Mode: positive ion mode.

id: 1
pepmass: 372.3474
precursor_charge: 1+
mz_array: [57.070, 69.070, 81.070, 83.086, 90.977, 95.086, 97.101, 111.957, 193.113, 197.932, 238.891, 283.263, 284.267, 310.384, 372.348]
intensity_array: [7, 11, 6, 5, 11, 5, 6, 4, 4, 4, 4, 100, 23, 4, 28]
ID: [M]+ of C22H46NO3; probably 2-hexadecanoyloxyethyl-(2-hydroxyethyl)-dimethylazanium, CCCCCCCCCCCCCCCC(=O)OCC[N+](C)(C)CCO or a near isomer. Confidence 0.75. RT 317 s.
Ranked candidates for C22H46NO3 [M]+: 2-hexadecanoyloxyethyl-(2-hydroxyethyl)-dimethylazanium, CCCCCCCCCCCCCCCC(=O)OCC[N+](C)(C)CCO 0.75; none of these 0.25
Peak assignments: 372.348: C22H46NO3+ (precursor); 283.263: C18H35O2+ (C4H11NO lost); 97.101: C7H13+; 95.086: C7H11+; 83.086: C6H11+; 81.070: C6H9+; 69.070: C5H9+; 57.070: C4H9+

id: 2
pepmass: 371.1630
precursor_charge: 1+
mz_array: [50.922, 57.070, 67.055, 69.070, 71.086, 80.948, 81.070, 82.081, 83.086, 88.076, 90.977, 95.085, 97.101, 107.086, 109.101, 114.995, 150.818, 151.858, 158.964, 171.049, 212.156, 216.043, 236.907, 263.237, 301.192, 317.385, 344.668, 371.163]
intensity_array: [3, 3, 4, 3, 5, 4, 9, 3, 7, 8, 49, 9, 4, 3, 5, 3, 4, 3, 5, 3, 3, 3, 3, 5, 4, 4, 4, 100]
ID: Small ions: 109.101 C8H13+, 107.086 C8H11+, 97.101 C7H13+, 95.085 C7H11+, 88.076 C4H10NO+, 83.086 C6H11+, 81.070 C6H9+, 71.086 C5H11+, 69.070 C5H9+, 67.055 C5H7+. RT 336 s.

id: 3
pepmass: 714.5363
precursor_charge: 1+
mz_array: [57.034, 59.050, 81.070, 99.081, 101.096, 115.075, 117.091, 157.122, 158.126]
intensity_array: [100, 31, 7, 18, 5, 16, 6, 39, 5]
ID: Tentative composition C36H76NO12+. Confidence 0.57. RT 337 s.
Ranked candidates for C36H72O12 [M+NH4]+: C=CCOCC(C)OCC(C)OCC(C)OCC(C)OCC(C)OCC(C)OCC(C)OCC(C)OCC(C)OCC(C)OCC(C)O (in silico) 0.14; none of these 0.86
Peak assignments: 157.122: C9H17O2+; 117.091: C6H13O2+; 115.075: C6H11O2+; 101.096: C6H13O+; 99.081: C6H11O+; 81.070: C6H9+; 59.050: C3H7O+; 57.034: C3H5O+

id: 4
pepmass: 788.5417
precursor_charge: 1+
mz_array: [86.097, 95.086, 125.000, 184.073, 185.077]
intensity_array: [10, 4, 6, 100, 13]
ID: Probably PS 36:2, C42H78NO10P, as [M+H]+. Confidence 0.86. RT 347 s.
Peak assignments: 184.073: C5H15NO4P+; 125.000: C2H6O4P+; 95.086: C7H11+; 86.097: C5H12N+

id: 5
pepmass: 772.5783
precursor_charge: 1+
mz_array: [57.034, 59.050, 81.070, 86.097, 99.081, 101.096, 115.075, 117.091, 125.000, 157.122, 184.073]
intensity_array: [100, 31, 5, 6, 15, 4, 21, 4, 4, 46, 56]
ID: Small ions: 157.122 C9H17O2+, 115.075 C6H11O2+, 99.081 C6H11O+, 86.097 C5H12N+, 81.070 C6H9+, 59.050 C3H7O+, 57.034 C3H5O+. RT 350 s.

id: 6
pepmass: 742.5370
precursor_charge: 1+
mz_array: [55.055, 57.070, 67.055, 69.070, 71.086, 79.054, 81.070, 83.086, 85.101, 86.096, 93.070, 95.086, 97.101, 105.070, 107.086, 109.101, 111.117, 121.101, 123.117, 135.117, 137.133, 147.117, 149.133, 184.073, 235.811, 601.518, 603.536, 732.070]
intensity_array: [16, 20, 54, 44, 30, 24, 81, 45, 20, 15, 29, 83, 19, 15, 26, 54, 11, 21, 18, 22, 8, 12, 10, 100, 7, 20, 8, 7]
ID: Tentative composition C41H77NO8P+. Confidence 0.54. RT 351 s.
Peak assignments: 603.536: C39H71O4+; 601.518: C39H69O4+; 184.073: C5H15NO4P+; 149.133: C11H17+; 147.117: C11H15+; 137.133: C10H17+; 135.117: C10H15+; 123.117: C9H15+; 121.101: C9H13+; 111.117: C8H15+; 109.101: C8H13+; 107.086: C8H11+; 105.070: C8H9+; 97.101: C7H13+; 95.086: C7H11+; 93.070: C7H9+; 86.096: C5H12N+; 85.101: C6H13+; 83.086: C6H11+; 81.070: C6H9+; 79.054: C6H7+; 71.086: C5H11+; 69.070: C5H9+; 67.055: C5H7+; 57.070: C4H9+; 55.055: C4H7+

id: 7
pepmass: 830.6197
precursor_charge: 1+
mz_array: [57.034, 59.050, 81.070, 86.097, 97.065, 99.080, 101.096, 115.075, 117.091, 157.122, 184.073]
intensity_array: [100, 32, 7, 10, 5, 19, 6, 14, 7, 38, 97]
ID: Small ions: 157.122 C9H17O2+, 117.091 C6H13O2+, 115.075 C6H11O2+, 101.096 C6H13O+, 99.080 C6H11O+, 97.065 C6H9O+, 86.097 C5H12N+, 81.070 C6H9+, 59.050 C3H7O+. RT 364 s.

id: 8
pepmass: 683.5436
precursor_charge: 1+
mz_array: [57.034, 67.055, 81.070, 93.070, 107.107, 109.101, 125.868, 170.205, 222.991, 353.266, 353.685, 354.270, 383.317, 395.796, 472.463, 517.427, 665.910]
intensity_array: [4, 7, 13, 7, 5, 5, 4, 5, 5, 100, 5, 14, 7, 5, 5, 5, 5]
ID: The ion is C38H76NaO8+. A better scan would help confirm this. Confidence 0.97. RT 377 s.
Peak assignments: 353.266: C19H38NaO4+; 109.101: C8H13+; 93.070: C7H9+; 81.070: C6H9+; 67.055: C5H7+; 57.034: C3H5O+

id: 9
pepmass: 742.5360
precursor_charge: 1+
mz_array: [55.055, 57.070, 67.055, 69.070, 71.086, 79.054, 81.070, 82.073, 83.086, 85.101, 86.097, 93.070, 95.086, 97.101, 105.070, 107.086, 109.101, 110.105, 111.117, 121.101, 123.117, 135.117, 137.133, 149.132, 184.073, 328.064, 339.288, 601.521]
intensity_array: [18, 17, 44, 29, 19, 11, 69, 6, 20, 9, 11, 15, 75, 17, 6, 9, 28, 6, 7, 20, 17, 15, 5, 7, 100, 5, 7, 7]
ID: Tentative composition C41H77NO8P+. Confidence 0.54. RT 386 s.
Peak assignments: 184.073: C5H15NO4P+; 149.132: C11H17+; 137.133: C10H17+; 135.117: C10H15+; 123.117: C9H15+; 121.101: C9H13+; 111.117: C8H15+; 109.101: C8H13+; 107.086: C8H11+; 105.070: C8H9+; 97.101: C7H13+; 95.086: C7H11+; 93.070: C7H9+; 86.097: C5H12N+; 85.101: C6H13+; 83.086: C6H11+; 81.070: C6H9+; 79.054: C6H7+; 71.086: C5H11+; 69.070: C5H9+; 67.055: C5H7+; 57.070: C4H9+; 55.055: C4H7+

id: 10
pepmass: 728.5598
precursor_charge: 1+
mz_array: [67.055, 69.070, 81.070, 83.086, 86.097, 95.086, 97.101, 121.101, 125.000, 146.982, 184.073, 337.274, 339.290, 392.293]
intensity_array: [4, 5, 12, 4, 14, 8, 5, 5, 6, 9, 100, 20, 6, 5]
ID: Tentative composition C41H79NO7P+. Confidence 0.84. RT 389 s.
Peak assignments: 392.293: C20H43NO4P+; 339.290: C21H39O3+; 337.274: C21H37O3+; 184.073: C5H15NO4P+; 125.000: C2H6O4P+; 121.101: C9H13+; 97.101: C7H13+; 95.086: C7H11+; 86.097: C5H12N+; 83.086: C6H11+; 81.070: C6H9+; 69.070: C5H9+; 67.055: C5H7+

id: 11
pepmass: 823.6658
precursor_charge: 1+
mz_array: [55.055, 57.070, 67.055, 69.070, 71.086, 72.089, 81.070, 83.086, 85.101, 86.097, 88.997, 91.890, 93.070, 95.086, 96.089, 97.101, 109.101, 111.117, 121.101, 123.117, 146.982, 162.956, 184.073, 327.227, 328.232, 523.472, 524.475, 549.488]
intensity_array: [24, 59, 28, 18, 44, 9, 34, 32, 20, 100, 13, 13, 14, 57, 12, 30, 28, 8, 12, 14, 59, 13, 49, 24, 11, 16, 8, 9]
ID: Small ions: 123.117 C9H15+, 121.101 C9H13+, 111.117 C8H15+, 109.101 C8H13+, 97.101 C7H13+, 95.086 C7H11+, 93.070 C7H9+, 86.097 C5H12N+, 85.101 C6H13+, 83.086 C6H11+, 81.070 C6H9+, 71.086 C5H11+, 69.070 C5H9+, 67.055 C5H7+, 57.070 C4H9+, 55.055 C4H7+. RT 392 s.

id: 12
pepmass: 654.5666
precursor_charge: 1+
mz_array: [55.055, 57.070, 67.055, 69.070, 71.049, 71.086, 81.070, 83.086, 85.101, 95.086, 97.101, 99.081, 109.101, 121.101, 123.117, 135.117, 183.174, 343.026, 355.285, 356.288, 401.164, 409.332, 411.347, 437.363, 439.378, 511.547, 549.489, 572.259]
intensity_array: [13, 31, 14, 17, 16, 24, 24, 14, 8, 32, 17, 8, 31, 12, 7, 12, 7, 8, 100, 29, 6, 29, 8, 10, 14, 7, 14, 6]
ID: Tentative composition C39H76NO6+. RT 407 s.
Peak assignments: 549.489: C35H65O4+; 439.378: C27H51O4+; 437.363: C27H49O4+; 411.347: C25H47O4+; 409.332: C25H45O4+; 355.285: C21H39O4+; 183.174: C12H23O+; 135.117: C10H15+; 123.117: C9H15+; 121.101: C9H13+; 109.101: C8H13+; 99.081: C6H11O+; 97.101: C7H13+; 95.086: C7H11+; 85.101: C6H13+; 83.086: C6H11+; 81.070: C6H9+; 71.086: C5H11+; 71.049: C4H7O+; 69.070: C5H9+; 67.055: C5H7+; 57.070: C4H9+; 55.055: C4H7+

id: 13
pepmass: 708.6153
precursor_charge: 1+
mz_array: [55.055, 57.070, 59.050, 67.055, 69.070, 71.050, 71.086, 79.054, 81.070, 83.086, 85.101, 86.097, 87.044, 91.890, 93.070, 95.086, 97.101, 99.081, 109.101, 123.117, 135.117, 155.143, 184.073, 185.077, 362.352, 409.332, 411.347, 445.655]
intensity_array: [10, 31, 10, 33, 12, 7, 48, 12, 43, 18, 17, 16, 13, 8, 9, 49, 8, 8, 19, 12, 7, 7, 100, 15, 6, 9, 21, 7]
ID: Small ions: 155.143 C10H19O+, 135.117 C10H15+, 123.117 C9H15+, 109.101 C8H13+, 99.081 C6H11O+, 97.101 C7H13+, 95.086 C7H11+, 93.070 C7H9+, 87.044 C4H7O2+, 86.097 C5H12N+, 85.101 C6H13+, 83.086 C6H11+, 81.070 C6H9+, 79.054 C6H7+, 71.086 C5H11+, 71.050 C4H7O+, 69.070 C5H9+, 67.055 C5H7+, 57.070 C4H9+. RT 436 s.

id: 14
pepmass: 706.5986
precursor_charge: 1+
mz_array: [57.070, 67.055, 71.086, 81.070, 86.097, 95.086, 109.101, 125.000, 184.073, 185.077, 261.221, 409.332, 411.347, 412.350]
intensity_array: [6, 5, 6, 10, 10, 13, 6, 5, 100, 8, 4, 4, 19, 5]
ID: Small ions: 109.101 C8H13+, 95.086 C7H11+, 86.097 C5H12N+, 81.070 C6H9+, 71.086 C5H11+, 67.055 C5H7+. RT 439 s.

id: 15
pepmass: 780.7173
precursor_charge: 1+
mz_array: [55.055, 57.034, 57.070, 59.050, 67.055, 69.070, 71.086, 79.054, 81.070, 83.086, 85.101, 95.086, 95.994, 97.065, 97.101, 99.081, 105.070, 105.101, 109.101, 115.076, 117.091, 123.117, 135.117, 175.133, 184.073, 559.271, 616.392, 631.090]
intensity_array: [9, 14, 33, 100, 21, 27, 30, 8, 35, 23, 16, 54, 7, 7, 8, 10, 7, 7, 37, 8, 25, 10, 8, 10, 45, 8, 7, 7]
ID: Small ions: 135.117 C10H15+, 123.117 C9H15+, 117.091 C6H13O2+, 115.076 C6H11O2+, 109.101 C8H13+, 105.070 C8H9+, 99.081 C6H11O+, 97.101 C7H13+, 97.065 C6H9O+, 95.086 C7H11+, 85.101 C6H13+, 83.086 C6H11+, 81.070 C6H9+, 79.054 C6H7+, 71.086 C5H11+, 69.070 C5H9+, 67.055 C5H7+, 59.050 C3H7O+, 57.070 C4H9+, 55.055 C4H7+. RT 447 s.

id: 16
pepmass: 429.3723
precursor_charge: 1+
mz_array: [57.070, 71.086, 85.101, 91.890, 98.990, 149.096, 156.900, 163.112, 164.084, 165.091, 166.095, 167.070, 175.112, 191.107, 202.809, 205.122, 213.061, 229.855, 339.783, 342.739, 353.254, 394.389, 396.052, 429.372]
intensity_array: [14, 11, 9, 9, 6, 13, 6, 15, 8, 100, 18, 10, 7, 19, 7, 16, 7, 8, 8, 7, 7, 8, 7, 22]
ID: Tentative composition C29H49O2+. Confidence 0.88. RT 476 s.
Peak assignments: 429.372: C29H49O2+ (precursor); 205.122: C13H17O2+; 191.107: C12H15O2+; 175.112: C12H15O+; 165.091: C10H13O2+; 163.112: C11H15O+; 149.096: C10H13O+; 85.101: C6H13+; 71.086: C5H11+; 57.070: C4H9+

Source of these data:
Species: Homo sapiens
Acquired on: Q Exactive
Run details: material: human milk
